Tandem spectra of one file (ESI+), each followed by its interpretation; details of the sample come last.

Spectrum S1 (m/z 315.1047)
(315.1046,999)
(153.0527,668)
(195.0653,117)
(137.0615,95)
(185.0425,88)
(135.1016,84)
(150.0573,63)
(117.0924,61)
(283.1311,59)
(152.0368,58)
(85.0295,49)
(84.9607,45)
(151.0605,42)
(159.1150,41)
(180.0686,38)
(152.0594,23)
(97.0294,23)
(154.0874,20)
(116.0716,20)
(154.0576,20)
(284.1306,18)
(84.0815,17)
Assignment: Ion C12H20NaO8+, likely [M+Na]+ of C12H20O8; structure open. Estimated probability 0.75. Retention 0.6 min.
Assigned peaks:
- m/z 135.1016 C6H15O3+
- m/z 151.0605 C5H11O5+
- m/z 153.0527 C6H10NaO3+
- m/z 185.0425 C6H10NaO5+
- m/z 195.0653 C10H11O4+
- m/z 315.1046 C12H20NaO8+ precursor

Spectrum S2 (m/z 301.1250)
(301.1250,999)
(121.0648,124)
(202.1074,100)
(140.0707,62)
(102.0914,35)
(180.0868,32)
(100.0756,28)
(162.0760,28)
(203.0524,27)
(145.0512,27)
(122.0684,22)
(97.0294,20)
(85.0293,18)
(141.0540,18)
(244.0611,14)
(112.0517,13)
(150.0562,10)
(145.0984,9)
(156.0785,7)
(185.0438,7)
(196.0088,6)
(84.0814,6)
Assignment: Small ions: 121.0648 C8H9O+, 85.0293 C4H5O2+. Retention 0.6 min.

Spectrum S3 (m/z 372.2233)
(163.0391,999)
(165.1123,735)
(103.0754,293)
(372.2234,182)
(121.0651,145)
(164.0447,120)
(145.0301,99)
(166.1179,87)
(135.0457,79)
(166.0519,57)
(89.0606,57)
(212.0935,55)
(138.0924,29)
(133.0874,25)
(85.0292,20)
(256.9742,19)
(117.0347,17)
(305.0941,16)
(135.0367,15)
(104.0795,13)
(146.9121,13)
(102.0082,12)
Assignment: Small ions: 121.0651 C8H9O+, 103.0754 C5H11O2+, 89.0606 C4H9O2+. Retention 0.6 min.

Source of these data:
Source: Zea mays with Bacillus subtilis
MS platform: Q-Exactive
Preparation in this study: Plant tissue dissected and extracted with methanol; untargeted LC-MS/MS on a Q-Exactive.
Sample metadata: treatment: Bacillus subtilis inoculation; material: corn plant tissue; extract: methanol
Title: Corn-Bacillus Interaction V
Tags: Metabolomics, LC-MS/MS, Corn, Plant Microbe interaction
